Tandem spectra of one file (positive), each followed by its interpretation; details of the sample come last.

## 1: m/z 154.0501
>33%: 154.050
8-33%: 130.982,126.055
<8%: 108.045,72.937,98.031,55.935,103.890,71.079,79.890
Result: Tentative composition C7H8NO3+. Retention time: 79 s.

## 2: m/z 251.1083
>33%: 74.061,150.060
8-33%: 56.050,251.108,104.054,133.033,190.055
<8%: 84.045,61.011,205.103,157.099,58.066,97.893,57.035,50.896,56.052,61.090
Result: [M+H]+ of C9H18N2O4S; probably Thr-Met, CSCCC(NC(=O)C(N)C(C)O)C(=O)O or a near isomer. Retention time: 69 s.
Fragment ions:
  251.108 = C9H19N2O4S+ (precursor)
  205.103 = C8H17N2O2S+ loss of CH2O2
  190.055 = C7H12NO3S+ loss of C2H7NO
  157.099 = C7H13N2O2+ loss of C2H6O2S
  150.060 = C5H12NO2S+
  133.033 = C5H9O2S+
  104.054 = C4H10NS+
  84.045 = C4H6NO+
  74.061 = C3H8NO+
  61.011 = C2H5S+
  58.066 = C3H8N+
  57.035 = C3H5O+
  56.050 = C3H6N+
Possible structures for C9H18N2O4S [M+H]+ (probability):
  0.82 Thr-Met, CSCCC(NC(=O)C(N)C(C)O)C(=O)O
  0.18 something else

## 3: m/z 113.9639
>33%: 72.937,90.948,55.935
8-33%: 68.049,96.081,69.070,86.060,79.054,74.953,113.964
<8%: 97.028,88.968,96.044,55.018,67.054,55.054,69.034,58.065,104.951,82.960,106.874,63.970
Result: Reads as iron adduct ion (FeC2H4NO+). Retention time: 77 s.

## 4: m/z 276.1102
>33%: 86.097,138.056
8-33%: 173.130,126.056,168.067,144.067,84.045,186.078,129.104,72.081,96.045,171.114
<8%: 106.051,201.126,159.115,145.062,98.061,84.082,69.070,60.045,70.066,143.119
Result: [M+H-H2O]+ of C11H19NO8; best candidate, uncertain: N-Acetylmuramic Acid, CC(=O)NC1C(O)OC(CO)C(O)C1OC(C)C(=O)O. Retention time: 68 s.
Fragment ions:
  186.078 = C8H12NO4+ loss of C3H6O3
  168.067 = C8H10NO3+
  144.067 = C6H10NO3+
  138.056 = C7H8NO2+
  126.056 = C6H8NO2+
  106.051 = C3H8NO3+
  98.061 = C5H8NO+
  96.045 = C5H6NO+
  86.097 = C5H12N+
  84.082 = C5H10N+
  84.045 = C4H6NO+
  72.081 = C4H10N+
  70.066 = C4H8N+
  69.070 = C5H9+
  60.045 = C2H6NO+
Possible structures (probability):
  0.67 N-Acetylmuramic Acid, CC(=O)NC1C(O)OC(CO)C(O)C1OC(C)C(=O)O as [M+H-H2O]+
  0.18 CC(O)=NC1C2OCC(O2)C(O)C1OC(C)C(=O)O as [M+H]+
  0.15 something else

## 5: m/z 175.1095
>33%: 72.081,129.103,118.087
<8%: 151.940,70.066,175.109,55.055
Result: [M+H]+ of C7H14N2O3; probably Gly-Val, CC(C)C(NC(=O)CN)C(=O)O or a near isomer. Retention time: 66 s.
Fragment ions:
  175.109 = C7H15N2O3+ (precursor)
  129.103 = C6H13N2O+ loss of CH2O2
  118.087 = C5H12NO2+ loss of C2H3NO
  72.081 = C4H10N+
Possible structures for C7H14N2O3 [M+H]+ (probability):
  0.81 Gly-Val, CC(C)C(NC(=O)CN)C(=O)O
  0.19 something else

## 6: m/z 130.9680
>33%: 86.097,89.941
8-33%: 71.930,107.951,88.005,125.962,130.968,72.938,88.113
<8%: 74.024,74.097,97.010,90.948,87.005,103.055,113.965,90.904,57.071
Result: Reads as iron adduct ion (FeC2H5NO2+). Retention time: 71 s.

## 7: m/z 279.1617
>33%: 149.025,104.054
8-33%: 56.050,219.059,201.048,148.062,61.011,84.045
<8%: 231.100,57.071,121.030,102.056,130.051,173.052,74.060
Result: [M+H]+ of C16H22O4; probably Dibutyl phthalate, CCCCOC(=O)c1ccccc1C(=O)OCCCC or a near isomer. Retention time: 63 s.

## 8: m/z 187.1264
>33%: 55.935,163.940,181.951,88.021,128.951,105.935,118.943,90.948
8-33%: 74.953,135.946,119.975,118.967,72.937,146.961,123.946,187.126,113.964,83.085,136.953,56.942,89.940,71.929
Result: Reads as inorganic or metal-containing ion. This scan alone may not settle the call. Retention time: 80 s.

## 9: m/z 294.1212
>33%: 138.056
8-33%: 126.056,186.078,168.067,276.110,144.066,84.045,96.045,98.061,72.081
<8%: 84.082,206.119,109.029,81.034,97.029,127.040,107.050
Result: [M+H]+ of C11H19NO8; best candidate, uncertain: N-Acetylmuramic Acid, CC(=O)NC1C(O)OC(CO)C(O)C1OC(C)C(=O)O. Retention time: 66 s.
Fragment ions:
  276.110 = C11H18NO7+ loss of H2O
  186.078 = C8H12NO4+
  168.067 = C8H10NO3+
  144.066 = C6H10NO3+
  138.056 = C7H8NO2+
  127.040 = C6H7O3+
  126.056 = C6H8NO2+
  109.029 = C6H5O2+
  98.061 = C5H8NO+
  97.029 = C5H5O2+
  96.045 = C5H6NO+
  84.082 = C5H10N+
  84.045 = C4H6NO+
  81.034 = C5H5O+
  72.081 = C4H10N+
Possible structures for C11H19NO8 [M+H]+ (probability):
  0.86 N-Acetylmuramic Acid, CC(=O)NC1C(O)OC(CO)C(O)C1OC(C)C(=O)O
  0.14 something else

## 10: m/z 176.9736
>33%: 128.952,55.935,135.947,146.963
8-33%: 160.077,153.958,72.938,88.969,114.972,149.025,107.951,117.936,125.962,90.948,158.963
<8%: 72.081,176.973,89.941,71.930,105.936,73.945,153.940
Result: Reads as inorganic or metal-containing ion. Retention time: 68 s.

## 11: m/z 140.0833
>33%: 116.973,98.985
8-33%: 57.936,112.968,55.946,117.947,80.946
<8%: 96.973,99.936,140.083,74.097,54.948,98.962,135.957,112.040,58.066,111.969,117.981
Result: Ion formula C6H10N3O+; adduct and structure open. This scan alone may not settle the call. Much of the strong signal is not assigned to this ion. Retention time: 63 s.

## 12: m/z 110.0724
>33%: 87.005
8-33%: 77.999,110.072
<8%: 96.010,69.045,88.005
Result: Ion formula C5H8N3+; adduct and structure open. This scan alone may not settle the call. Much of the strong signal is not assigned to this ion. Retention time: 62 s.

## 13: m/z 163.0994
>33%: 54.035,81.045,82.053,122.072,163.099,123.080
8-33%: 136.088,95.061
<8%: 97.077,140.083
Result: Tentative composition C8H11N4+. This scan alone may not settle the call. Retention time: 62 s.
Fragment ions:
  163.099 = C8H11N4+ (precursor)
  136.088 = C7H10N3+ loss of HCN
  122.072 = C6H8N3+ loss of C2H3N
  97.077 = C5H9N2+ loss of C3H2N2
  95.061 = C5H7N2+ loss of C3H4N2
  81.045 = C4H5N2+ loss of C4H6N2
  54.035 = C3H4N+

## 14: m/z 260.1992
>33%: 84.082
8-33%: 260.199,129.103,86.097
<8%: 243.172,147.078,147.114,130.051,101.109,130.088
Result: Tentatively H-Lys-Leu-OH, CC(C)CC(NC(=O)C(N)CCCCN)C(=O)O or a related isomer (C12H25N3O3, [M+H]+). Retention time: 65 s.
Fragment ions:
  260.199 = C12H26N3O3+ (precursor)
  243.172 = C12H23N2O3+ loss of NH3
  147.114 = C6H15N2O2+
  147.078 = C5H11N2O3+
  130.051 = C5H8NO3+
  129.103 = C6H13N2O+
  86.097 = C5H12N+
  84.082 = C5H10N+
Possible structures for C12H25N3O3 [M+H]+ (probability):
  0.57 H-Lys-Leu-OH, CC(C)CC(NC(=O)C(N)CCCCN)C(=O)O
  0.04 Lysyl-Isoleucine, CCC(C)C(NC(=O)C(N)CCCCN)C(=O)O
  0.39 something else

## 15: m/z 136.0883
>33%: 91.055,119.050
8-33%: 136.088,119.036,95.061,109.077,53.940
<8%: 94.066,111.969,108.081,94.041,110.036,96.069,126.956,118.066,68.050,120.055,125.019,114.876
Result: Ion formula C7H10N3+; adduct and structure open. This scan alone may not settle the call. Retention time: 62 s.

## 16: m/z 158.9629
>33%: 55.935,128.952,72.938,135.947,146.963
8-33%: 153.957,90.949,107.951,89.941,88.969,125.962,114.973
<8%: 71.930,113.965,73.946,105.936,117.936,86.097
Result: Reads as inorganic or metal-containing ion. Retention time: 65 s.

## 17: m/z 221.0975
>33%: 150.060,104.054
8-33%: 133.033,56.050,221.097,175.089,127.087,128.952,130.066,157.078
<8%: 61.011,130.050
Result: Tentatively Alanyl-methionine, CSCCC(NC(=O)C(C)N)C(=O)O or a related isomer (C8H16N2O3S, [M+H]+). Retention time: 70 s.
Fragment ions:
  221.097 = C8H17N2O3S+ (precursor)
  175.089 = C7H15N2OS+ loss of CH2O2
  150.060 = C5H12NO2S+ loss of C3H5NO
  133.033 = C5H9O2S+ loss of C3H8N2O
  130.050 = C5H8NO3+ loss of C3H9NS
  127.087 = C6H11N2O+ loss of C2H6O2S
  104.054 = C4H10NS+
  61.011 = C2H5S+
  56.050 = C3H6N+
Possible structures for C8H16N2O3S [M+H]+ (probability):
  0.68 Alanyl-methionine, CSCCC(NC(=O)C(C)N)C(=O)O
  0.32 something else

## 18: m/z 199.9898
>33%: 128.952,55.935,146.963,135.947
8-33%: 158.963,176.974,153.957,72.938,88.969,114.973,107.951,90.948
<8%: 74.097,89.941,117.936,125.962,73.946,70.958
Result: Reads as inorganic or metal-containing ion. Retention time: 64 s.

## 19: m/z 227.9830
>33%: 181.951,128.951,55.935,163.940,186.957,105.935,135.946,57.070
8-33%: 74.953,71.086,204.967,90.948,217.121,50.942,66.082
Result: Reads as inorganic or metal-containing ion. Retention time: 77 s.

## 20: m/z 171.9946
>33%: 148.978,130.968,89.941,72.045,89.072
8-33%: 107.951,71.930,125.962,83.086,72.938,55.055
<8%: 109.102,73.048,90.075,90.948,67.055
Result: Reads as inorganic or metal-containing ion. Retention time: 73 s.

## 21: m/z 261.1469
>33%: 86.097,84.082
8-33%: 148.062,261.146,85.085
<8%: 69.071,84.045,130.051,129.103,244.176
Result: [M+H]+ of C11H20N2O5; probably Leu-Glu, CC(C)CC(N)C(=O)NC(CCC(=O)O)C(=O)O or a near isomer. Retention time: 66 s.
Fragment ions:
  261.146 = C11H21N2O5+ (precursor)
  148.062 = C5H10NO4+
  130.051 = C5H8NO3+
  129.103 = C6H13N2O+
  86.097 = C5H12N+
  84.082 = C5H10N+
  84.045 = C4H6NO+
  69.071 = C5H9+
Possible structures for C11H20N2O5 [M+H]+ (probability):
  0.16 Isoleucylglutamate, CCC(C)C(N)C(=O)NC(CCC(=O)O)C(=O)O
  0.08 Leu-Glu, CC(C)CC(N)C(=O)NC(CCC(=O)O)C(=O)O
  0.76 something else

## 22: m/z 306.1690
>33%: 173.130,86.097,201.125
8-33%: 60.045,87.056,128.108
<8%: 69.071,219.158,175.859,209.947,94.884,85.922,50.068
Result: C12H24N3O6+; most likely C12H23N3O6 as [M+H]+. No structure assigned. Retention time: 69 s.
Fragment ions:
  201.125 = C9H17N2O3+
  173.130 = C8H17N2O2+
  128.108 = C7H14NO+
  87.056 = C3H7N2O+
  86.097 = C5H12N+
  69.071 = C5H9+
  60.045 = C2H6NO+
Possible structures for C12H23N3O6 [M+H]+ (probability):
  0.08 Ser-Leu-Ser, CC(C)CC(NC(=O)C(N)CO)C(=O)NC(CO)C(=O)O
  0.07 Ser-Ile-Ser, CCC(C)C(NC(=O)C(N)CO)C(=O)NC(CO)C(=O)O
  0.85 something else

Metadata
Sample origin: Mus musculus
Instrument: Q Exactive
Project: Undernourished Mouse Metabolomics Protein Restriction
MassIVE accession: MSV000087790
